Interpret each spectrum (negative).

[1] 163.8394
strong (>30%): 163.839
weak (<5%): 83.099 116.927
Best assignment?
Likely inorganic or metal-containing ion. This scan alone may not settle the call. tR 1596 s. Energy setting: 21.5.

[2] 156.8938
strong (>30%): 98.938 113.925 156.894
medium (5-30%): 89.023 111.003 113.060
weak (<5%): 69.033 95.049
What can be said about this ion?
Likely inorganic or metal-containing ion. The spectrum may be mixed. tR 1596 s. Energy setting: 21.5.

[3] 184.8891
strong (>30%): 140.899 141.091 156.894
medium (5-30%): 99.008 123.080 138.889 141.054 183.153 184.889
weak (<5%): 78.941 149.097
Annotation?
Mass differences fit CO to 156.894, CO2 to 140.899. The spectrum may be mixed. tR 1598 s. Energy setting: 21.5.

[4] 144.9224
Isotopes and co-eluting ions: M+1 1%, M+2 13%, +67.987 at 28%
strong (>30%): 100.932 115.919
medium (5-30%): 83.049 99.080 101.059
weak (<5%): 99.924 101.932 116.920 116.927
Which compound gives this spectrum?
Likely inorganic or metal-containing ion. tR 1599 s. Energy setting: 21.5.

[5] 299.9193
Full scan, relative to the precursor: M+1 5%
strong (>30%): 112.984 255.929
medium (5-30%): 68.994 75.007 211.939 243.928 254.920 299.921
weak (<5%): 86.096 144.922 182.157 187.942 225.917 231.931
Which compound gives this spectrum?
Likely inorganic or metal-containing ion. tR 1597 s. Energy setting: 21.5.

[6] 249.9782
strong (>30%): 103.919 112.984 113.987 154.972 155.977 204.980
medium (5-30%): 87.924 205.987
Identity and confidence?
Likely inorganic or metal-containing ion. The spectrum may be mixed. tR 1596 s. Energy setting: 21.5.

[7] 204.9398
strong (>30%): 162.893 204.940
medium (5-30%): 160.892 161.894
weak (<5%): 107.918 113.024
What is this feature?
Likely inorganic or metal-containing ion. This scan alone may not settle the call. tR 1595 s. Energy setting: 21.5.

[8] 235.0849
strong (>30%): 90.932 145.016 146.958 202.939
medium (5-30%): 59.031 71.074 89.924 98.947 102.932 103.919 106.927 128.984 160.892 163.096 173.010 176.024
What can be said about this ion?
Likely inorganic or metal-containing ion. This scan alone may not settle the call. tR 1598 s. Energy setting: 21.5.

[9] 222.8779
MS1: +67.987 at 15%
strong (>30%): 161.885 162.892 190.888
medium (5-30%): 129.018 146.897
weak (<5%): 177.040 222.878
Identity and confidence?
Likely inorganic or metal-containing ion. tR 1595 s. Energy setting: 21.5.

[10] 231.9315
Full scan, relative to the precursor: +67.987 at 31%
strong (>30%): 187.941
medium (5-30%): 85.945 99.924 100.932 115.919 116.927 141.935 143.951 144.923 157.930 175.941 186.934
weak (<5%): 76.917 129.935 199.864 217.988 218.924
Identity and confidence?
Likely inorganic or metal-containing ion. tR 1599 s. Energy setting: 21.5.

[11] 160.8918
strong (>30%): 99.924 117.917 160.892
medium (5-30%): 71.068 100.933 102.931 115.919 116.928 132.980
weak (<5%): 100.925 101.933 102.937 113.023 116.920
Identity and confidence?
Likely inorganic or metal-containing ion. The spectrum may be mixed. tR 1596 s. Energy setting: 21.5.

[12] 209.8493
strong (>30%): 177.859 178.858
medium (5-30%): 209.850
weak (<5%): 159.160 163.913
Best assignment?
Likely inorganic or metal-containing ion. This scan alone may not settle the call. tR 1594 s. Energy setting: 21.5.

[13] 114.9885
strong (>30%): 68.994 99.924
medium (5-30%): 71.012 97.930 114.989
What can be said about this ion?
Likely inorganic or metal-containing ion. This scan alone may not settle the call. The spectrum may be mixed. tR 1598 s. Energy setting: 21.5.

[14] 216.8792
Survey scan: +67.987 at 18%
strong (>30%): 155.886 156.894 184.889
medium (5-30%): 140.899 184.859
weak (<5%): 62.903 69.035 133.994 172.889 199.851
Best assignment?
Likely inorganic or metal-containing ion. tR 1596 s. Energy setting: 21.5.

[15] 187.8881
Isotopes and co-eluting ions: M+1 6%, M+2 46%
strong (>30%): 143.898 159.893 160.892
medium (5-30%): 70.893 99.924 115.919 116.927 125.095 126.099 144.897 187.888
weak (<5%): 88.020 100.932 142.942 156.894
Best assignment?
Likely inorganic or metal-containing ion. tR 1596 s. Energy setting: 21.5.

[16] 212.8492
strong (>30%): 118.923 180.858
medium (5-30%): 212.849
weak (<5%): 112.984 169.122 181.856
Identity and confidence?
Likely inorganic or metal-containing ion. The spectrum may be mixed. tR 1597 s. Energy setting: 21.5.

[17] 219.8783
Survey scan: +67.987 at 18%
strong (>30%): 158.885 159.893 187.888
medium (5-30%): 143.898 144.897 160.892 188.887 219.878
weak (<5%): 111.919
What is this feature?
Likely inorganic or metal-containing ion. tR 1595 s. Energy setting: 21.5.

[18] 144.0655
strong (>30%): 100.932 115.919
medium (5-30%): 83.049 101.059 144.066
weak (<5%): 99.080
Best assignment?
Likely inorganic or metal-containing ion. tR 1598 s. Energy setting: 21.5.

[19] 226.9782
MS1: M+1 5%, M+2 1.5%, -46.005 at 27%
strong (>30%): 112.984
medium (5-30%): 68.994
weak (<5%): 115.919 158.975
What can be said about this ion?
Likely inorganic or metal-containing ion. This scan alone may not settle the call. tR 1595 s. Energy setting: 21.5.

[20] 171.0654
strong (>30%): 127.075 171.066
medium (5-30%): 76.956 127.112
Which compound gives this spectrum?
C8H11O4-; most likely C8H12O4 as [M-H]-. No structure assigned. The spectrum may be mixed. tR 1598 s. Energy setting: 21.5.

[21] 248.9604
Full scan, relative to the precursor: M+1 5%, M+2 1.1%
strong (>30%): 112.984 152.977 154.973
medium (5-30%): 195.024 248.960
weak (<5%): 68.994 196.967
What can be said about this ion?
Likely inorganic or metal-containing ion. tR 1595 s. Energy setting: 21.5.

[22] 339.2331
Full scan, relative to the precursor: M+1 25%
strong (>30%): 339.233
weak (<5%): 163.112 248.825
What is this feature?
[M-H]- of C23H32O2, probably 2,2`-Methylenebis(6-tert-butyl-p-cresol), Cc1cc(Cc2cc(C)cc(C(C)(C)C)c2O)c(O)c(C(C)(C)C)c1. tR 1599 s. Energy setting: 21.5.

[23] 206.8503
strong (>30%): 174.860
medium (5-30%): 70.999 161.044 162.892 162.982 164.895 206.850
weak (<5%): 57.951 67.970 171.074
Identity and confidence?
Likely inorganic or metal-containing ion. The spectrum may be mixed. tR 1596 s. Energy setting: 21.5.

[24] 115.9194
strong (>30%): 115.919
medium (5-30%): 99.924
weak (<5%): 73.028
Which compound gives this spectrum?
Likely inorganic or metal-containing ion. This scan alone may not settle the call. tR 1598 s. Energy setting: 21.5.

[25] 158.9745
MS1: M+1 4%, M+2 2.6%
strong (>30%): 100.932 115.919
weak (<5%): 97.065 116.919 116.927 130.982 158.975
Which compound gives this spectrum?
Likely inorganic or metal-containing ion. tR 1597 s. Energy setting: 21.5.

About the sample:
Organism: Solanum lycopersicum
Instrument: Thermo Q Exactive Plus Orbitrap
Sample metadata: extract: isopropanol/chloroform/methanol lipid extraction; material: roots; treatment: hypoxia (48 h waterlogging); strain: Moneymaker; method: C30 reversed phase, negative mode
Study: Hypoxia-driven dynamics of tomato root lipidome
